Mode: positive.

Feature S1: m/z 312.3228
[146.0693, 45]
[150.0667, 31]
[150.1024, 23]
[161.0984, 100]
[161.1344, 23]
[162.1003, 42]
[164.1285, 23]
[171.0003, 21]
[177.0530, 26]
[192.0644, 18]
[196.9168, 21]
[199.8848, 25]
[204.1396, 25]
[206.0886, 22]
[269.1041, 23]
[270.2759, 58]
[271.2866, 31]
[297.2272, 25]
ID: Losses from the precursor: C3H6 to 270.2759. Formula: undetermined. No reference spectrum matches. tR 11.8 min.

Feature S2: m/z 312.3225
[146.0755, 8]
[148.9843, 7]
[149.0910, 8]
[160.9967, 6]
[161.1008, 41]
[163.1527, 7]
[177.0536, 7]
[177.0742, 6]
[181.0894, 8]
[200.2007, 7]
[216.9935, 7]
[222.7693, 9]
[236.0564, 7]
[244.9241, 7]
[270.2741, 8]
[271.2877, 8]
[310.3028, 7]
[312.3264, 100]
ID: Losses from the precursor: C3H6 to 270.2741. Formula: undetermined. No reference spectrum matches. tR 11.8 min.

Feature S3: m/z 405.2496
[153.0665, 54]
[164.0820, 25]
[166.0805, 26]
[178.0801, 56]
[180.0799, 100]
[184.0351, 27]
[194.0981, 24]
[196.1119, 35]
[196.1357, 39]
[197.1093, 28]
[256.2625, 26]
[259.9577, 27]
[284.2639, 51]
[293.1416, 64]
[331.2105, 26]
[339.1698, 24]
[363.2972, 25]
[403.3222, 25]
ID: Formula: undetermined. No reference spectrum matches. tR 12.2 min.

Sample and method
Source: Pseudomonas psychrophila
Sample metadata: strain: JB418; extract: acetonitrile; method: Bruker compact qTOF, 90% methanol; medium: 10% cheese curd agar
Project: 20200311 Pseudomonas psychrophila sp JB418 MS2
